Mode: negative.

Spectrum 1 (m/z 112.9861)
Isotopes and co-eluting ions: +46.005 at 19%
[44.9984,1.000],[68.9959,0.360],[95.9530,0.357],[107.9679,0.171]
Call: Composition C2F3O2-; not identified further. Some main peaks are unassigned, so the spectrum may be mixed. Elutes at 0.5 min. Collision energy 30.

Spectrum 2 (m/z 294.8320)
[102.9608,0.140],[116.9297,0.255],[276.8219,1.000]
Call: Likely inorganic or metal-containing ion. A better scan would help confirm this. Elutes at 0.5 min. Collision energy 30.

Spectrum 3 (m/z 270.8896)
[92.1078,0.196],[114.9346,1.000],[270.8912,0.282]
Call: Likely inorganic or metal-containing ion. A better scan would help confirm this. Elutes at 0.5 min. Collision energy 30.

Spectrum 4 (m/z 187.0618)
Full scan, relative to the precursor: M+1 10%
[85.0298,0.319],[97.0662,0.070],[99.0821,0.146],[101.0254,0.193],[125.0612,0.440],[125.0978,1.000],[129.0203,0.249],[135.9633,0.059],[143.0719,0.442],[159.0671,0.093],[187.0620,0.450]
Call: Likely formula C8H12O5 ([M-H]-, ion C8H11O5-). Elutes at 0.5 min. Collision energy 30.
Structure candidates for C8H12O5 [M-H]-, most likely first: 5-ethyl-5-hydroxy-2,2-dimethyl-1,3-dioxane-4,6-dione, CCC1(O)C(=O)OC(C)(C)OC1=O (0.17); 3-(2,2-dimethyl-5-oxo-1,3-dioxolan-4-yl)propanoic acid, CC1(C)OC(=O)C(CCC(=O)O)O1 (0.11); other (0.72)
Peak formulas, by exact mass: 85.0298: C4H5O2- loss of C4H6O3; 97.0662: C6H9O- loss of C2H2O4; 99.0821: C6H11O- loss of C2O4; 101.0254: C4H5O3- loss of C4H6O2; 125.0612: C7H9O2- loss of CH2O3; 129.0203: C5H5O4- loss of C3H6O; 143.0719: C7H11O3- loss of CO2; 159.0671: C7H11O4- loss of CO; 187.0620: C8H11O5- (precursor)

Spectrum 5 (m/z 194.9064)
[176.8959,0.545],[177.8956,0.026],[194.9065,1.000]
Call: Likely inorganic or metal-containing ion. Elutes at 0.5 min. Collision energy 30.

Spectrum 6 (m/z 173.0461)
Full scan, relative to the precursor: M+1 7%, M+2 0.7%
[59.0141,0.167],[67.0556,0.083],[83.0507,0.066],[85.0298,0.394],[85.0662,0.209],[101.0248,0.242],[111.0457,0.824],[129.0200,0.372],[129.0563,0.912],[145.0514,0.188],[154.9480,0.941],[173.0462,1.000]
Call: Likely formula C7H10O5 ([M-H]-, ion C7H9O5-). Elutes at 0.5 min. Collision energy 30.
Structure candidates for C7H10O5 [M-H]-, most likely first: 2-Oxoheptanedioic acid, O=C(O)CCCCC(=O)C(=O)O (0.30); C=C(C(=O)O)C(O)CCC(=O)O (in silico) (0.05); 2-(2-oxoethyl)pentanedioic acid, O=CCC(CCC(=O)O)C(=O)O (0.04); O=C(O)CCC1OC(=O)CC1O (in silico) (0.03); other (0.58)
Peak formulas, by exact mass: 59.0141: C2H3O2- loss of C5H6O3; 67.0556: C5H7- loss of C2H2O5; 83.0507: C5H7O- loss of C2H2O4; 85.0298: C4H5O2- loss of C3H4O3; 85.0662: C5H9O- loss of C2O4; 101.0248: C4H5O3- loss of C3H4O2; 111.0457: C6H7O2- loss of CH2O3; 129.0200: C5H5O4- loss of C2H4O; 129.0563: C6H9O3- loss of CO2; 145.0514: C6H9O4- loss of CO; 173.0462: C7H9O5- (precursor)

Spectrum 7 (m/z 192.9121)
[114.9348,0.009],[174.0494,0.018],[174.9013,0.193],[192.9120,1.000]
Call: Likely inorganic or metal-containing ion. Elutes at 0.5 min. Collision energy 30.

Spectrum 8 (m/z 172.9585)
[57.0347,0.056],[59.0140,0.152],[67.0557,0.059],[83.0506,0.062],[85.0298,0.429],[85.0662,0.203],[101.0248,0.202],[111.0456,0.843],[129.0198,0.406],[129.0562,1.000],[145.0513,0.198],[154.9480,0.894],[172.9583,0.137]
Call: Losses from the precursor: H2O to 154.9480. No confident formula. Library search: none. The spectrum may be mixed. Elutes at 0.5 min. Collision energy 30.

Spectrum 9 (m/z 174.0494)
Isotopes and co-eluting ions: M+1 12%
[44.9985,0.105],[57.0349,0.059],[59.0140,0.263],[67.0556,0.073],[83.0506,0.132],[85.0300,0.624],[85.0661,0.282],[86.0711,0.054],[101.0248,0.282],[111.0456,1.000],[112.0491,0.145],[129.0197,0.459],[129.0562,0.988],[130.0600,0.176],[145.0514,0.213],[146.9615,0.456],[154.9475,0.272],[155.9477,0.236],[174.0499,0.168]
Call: Likely formula C7H10O5 ([M-H]-, ion C7H9O5-). What was isolated is the M+1 isotope of that ion. Elutes at 0.5 min. Collision energy 30.

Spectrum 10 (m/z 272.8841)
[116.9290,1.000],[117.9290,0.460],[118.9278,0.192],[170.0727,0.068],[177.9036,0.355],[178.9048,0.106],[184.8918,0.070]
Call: Likely inorganic or metal-containing ion. Elutes at 0.5 min. Collision energy 30.

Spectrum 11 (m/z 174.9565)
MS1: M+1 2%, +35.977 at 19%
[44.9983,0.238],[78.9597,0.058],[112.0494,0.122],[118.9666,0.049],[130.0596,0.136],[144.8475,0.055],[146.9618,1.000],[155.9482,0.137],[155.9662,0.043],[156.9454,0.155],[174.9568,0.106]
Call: Likely inorganic or metal-containing ion. A better scan would help confirm this. Elutes at 0.5 min. Collision energy 30.

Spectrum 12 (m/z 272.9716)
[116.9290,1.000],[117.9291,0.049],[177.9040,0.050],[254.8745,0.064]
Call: Likely inorganic or metal-containing ion. The spectrum may be mixed. Elutes at 0.5 min. Collision energy 30.

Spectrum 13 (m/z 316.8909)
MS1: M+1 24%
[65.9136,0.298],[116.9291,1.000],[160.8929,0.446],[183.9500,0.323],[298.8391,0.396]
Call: Likely inorganic or metal-containing ion. Elutes at 0.5 min. Collision energy 30.

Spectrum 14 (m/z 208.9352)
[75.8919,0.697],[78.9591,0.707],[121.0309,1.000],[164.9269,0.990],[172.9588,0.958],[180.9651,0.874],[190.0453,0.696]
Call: Likely inorganic or metal-containing ion. Elutes at 0.5 min. Collision energy 30.

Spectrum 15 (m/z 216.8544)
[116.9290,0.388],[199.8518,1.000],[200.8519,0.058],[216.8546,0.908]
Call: Likely inorganic or metal-containing ion. Elutes at 0.5 min. Collision energy 30.

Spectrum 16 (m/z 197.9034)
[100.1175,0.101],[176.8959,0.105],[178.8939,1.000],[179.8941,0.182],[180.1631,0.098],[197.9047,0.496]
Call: Likely inorganic or metal-containing ion. A better scan would help confirm this. Elutes at 0.5 min. Collision energy 30.

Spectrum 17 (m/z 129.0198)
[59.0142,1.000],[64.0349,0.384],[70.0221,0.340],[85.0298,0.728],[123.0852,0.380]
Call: Likely formula C5H6O4 ([M-H]-, ion C5H5O4-). The spectrum may be mixed. Elutes at 0.5 min. Collision energy 30.
Structure candidates for C5H6O4 [M-H]-, most likely first: 4-hydroxy-3-oxopent-4-enoic acid, C=C(O)C(=O)CC(=O)O (0.14); 3,4-dioxopentanoic acid, CC(=O)C(=O)CC(=O)O (0.05); other (0.81)
Peak formulas, by exact mass: 59.0142: C2H3O2- loss of C3H2O2; 85.0298: C4H5O2- loss of CO2

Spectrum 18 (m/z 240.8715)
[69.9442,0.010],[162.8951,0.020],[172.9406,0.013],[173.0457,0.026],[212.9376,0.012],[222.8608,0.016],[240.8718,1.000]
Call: Likely inorganic or metal-containing ion. Elutes at 0.5 min. Collision energy 30.

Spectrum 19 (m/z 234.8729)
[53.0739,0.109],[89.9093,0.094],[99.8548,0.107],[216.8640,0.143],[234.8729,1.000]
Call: Likely inorganic or metal-containing ion. Elutes at 0.5 min. Collision energy 30.

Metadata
Instrument: Thermo Orbitrap Exploris 120
Preparation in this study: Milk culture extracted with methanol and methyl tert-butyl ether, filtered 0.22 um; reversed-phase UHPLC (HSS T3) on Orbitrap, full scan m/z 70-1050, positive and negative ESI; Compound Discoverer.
This injection: group: thermophile; material: sterilized milk culture; strain: isolate DR1; treatment: thermophilic isolate inoculated, 55 C for 48 hours; method: negative ion mode
Study: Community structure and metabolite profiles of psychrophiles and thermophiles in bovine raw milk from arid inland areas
